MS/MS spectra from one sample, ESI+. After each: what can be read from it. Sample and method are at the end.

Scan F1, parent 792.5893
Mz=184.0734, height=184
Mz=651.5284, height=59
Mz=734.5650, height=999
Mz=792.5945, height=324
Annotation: Probably PC O-38:6, C46H82NO7P, as [M+H]+. Observed at 390 s.
Peak assignments: 792.5945 C46H83NO7P+ (precursor); 734.5650 C44H79O6P+•; 184.0734 C5H15NO4P+

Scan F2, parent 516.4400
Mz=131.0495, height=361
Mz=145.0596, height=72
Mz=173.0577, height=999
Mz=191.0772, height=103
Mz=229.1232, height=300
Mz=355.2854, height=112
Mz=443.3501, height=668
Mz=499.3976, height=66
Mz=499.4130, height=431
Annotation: Ion formula C33H58NO3+; adduct and structure open. Observed at 490 s.
Peak assignments: 499.4130 C33H55O3+; 443.3501 C29H47O3+; 355.2854 C24H37NO+•; 229.1232 C15H17O2+; 131.0495 C9H7O+

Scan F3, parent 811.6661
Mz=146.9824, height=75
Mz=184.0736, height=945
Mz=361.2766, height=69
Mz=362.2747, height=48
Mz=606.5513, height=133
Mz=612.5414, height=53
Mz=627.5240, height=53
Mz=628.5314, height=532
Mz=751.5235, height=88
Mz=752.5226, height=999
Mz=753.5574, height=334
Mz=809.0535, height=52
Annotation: Ion formula C47H92N2O6P+; adduct and structure open. Likely class: Sphingolipids. This scan alone may not settle the call. Observed at 439 s.
Peak assignments: 627.5240 C36H72N2O4P+; 184.0736 C5H15NO4P+

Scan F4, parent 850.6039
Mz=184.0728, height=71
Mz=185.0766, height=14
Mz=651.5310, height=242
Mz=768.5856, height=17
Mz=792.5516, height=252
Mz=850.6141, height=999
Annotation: Ion formula probably C47H90KNO7P+. This ion alone may not settle the call. Observed at 418 s.
Peak assignments: 850.6141 C47H90KNO7P+ (precursor); 768.5856 C46H84KNO3P+

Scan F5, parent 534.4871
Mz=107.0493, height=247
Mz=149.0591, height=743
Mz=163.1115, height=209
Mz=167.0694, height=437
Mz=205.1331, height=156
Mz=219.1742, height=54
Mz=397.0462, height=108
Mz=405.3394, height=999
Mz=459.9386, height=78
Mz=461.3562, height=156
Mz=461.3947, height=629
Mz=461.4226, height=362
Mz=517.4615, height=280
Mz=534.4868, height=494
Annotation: Ion formula C34H64NO3+; adduct and structure open. Observed at 480 s.
Peak assignments: 534.4868 C34H64NO3+ (precursor); 517.4615 C34H61O3+; 461.4226 C30H55NO2+•; 219.1742 C15H23O+; 167.0694 C9H11O3+; 163.1115 C11H15O+; 149.0591 C9H9O2+; 107.0493 C7H7O+

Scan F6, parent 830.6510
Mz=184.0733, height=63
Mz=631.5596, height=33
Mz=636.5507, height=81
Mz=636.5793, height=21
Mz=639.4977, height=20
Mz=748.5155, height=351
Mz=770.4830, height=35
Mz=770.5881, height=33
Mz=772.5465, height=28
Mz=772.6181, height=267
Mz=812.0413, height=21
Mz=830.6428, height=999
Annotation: Ion formula probably C48H89NNaO8+. This ion alone may not settle the call. Observed at 456 s.
Peak assignments: 830.6428 C48H89NNaO8+ (precursor); 770.5881 C45H81NNaO7+; 639.4977 C39H68NaO5+; 636.5507 C37H75NNaO5+; 184.0733 C10H11NNaO+

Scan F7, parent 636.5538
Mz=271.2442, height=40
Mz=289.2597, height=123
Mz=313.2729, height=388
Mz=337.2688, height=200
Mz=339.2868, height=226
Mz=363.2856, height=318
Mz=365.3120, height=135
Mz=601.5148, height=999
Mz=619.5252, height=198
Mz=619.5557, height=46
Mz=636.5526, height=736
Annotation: Ion formula probably C39H74NO5+. This ion alone may not settle the call. Observed at 472 s.

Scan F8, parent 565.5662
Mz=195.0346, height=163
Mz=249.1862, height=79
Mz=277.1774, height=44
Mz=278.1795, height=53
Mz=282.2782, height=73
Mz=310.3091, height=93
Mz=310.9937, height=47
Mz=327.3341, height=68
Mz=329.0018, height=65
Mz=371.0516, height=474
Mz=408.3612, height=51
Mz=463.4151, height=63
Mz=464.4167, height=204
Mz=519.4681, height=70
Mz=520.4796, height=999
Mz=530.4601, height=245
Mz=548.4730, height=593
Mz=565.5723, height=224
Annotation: Ion formula C36H73N2O2+; adduct and structure open. This scan alone may not settle the call. Some main peaks are unassigned, so the spectrum may be mixed. Observed at 469 s.

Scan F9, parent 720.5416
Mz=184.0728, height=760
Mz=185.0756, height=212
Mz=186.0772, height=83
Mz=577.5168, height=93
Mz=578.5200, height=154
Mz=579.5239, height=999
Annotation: Ion formula C39H77NO8P+; adduct and structure open. Likely class: Glycerophospholipids. What was isolated is the M+2 isotope of that ion. Observed at 411 s.

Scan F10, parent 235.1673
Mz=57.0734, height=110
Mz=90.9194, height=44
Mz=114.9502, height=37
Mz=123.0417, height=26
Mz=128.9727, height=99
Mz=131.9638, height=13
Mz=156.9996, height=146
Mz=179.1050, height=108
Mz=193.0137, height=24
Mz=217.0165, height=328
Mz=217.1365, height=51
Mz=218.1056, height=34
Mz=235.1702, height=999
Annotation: Ion formula probably C15H23O2+. This scan alone may not settle the call. Observed at 482 s.

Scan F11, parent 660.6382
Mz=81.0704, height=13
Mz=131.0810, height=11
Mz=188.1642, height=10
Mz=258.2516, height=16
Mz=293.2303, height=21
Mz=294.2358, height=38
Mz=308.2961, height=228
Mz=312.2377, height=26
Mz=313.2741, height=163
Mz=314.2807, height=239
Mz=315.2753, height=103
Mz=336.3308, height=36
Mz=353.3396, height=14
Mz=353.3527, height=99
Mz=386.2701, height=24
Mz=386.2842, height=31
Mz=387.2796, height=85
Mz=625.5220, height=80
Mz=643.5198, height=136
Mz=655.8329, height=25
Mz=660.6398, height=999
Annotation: By mass alone: 81.0704 C6H9+. Tentative formulas, best first: C42H82N3O2+ (score 0.37, explains 49%). Observed at 447 s.

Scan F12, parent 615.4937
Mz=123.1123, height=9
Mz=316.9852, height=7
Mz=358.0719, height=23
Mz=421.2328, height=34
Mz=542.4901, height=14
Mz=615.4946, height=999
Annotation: Ion formula C37H68NaO5+; adduct and structure open. This ion alone may not settle the call. Observed at 462 s.

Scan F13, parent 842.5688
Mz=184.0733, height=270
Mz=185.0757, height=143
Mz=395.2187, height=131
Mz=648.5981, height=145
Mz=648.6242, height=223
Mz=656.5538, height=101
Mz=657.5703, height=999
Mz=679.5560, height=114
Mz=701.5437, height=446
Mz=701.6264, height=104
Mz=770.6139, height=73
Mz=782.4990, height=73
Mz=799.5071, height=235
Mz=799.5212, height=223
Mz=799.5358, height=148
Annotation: Ion formula probably C49H81NO8P+. Likely class: Glycerophospholipids. Observed at 451 s.
Peak assignments: 395.2187 C18H36O7P+; 184.0733 C5H15NO4P+

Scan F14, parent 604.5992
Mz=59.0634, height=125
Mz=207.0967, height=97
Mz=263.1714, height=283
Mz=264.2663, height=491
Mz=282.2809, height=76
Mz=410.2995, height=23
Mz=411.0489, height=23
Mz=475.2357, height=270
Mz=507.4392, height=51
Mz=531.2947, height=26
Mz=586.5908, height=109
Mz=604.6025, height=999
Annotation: Ion formula probably C40H78NO2+. Observed at 514 s.

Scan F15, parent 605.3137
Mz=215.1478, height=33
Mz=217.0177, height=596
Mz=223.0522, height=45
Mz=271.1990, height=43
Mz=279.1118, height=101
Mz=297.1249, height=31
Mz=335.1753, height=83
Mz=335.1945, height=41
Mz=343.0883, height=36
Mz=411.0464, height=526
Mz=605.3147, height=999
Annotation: [M+H]+ of C33H50O6P2; a weak lead is Bis (2,4-di-tert-butylphenyl) pentaerythritol diphosphite, CC(C)(C)c1ccc(OP2OCC3(CO2)COP(Oc2ccc(C(C)(C)C)cc2C(C)(C)C)OC3)c(C(C)(C)C)c1 or something close to it. Likely class: Benzene and substituted derivatives. Observed at 447 s.
Possible structures for C33H50O6P2 [M+H]+ (probability): Bis (2,4-di-tert-butylphenyl) pentaerythritol diphosphite, CC(C)(C)c1ccc(OP2OCC3(CO2)COP(Oc2ccc(C(C)(C)C)cc2C(C)(C)C)OC3)c(C(C)(C)C)c1: 47%; CC(C)Cc1ccc(OP2OCC3(COP(Oc4ccc(C(C)(C)C)cc4CC(C)C)OC3)CO2)c(C(C)(C)C)c1: 8%; none of these: 45%
Peak assignments: 605.3147 C33H51O6P2+ (precursor); 279.1118 C8H25O6P2+; 223.0522 C11H12O3P+; 217.0177 C8H11O3P2+

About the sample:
Source: Mus musculus
Run details: genotype: db/db diabetic; health: diabetic; method: positive ion mode; material: Retina
Data set: Metabolomics Workbench ST000667 - GNPS - Diabetic Microvascular Plasma/Tissue Comparison
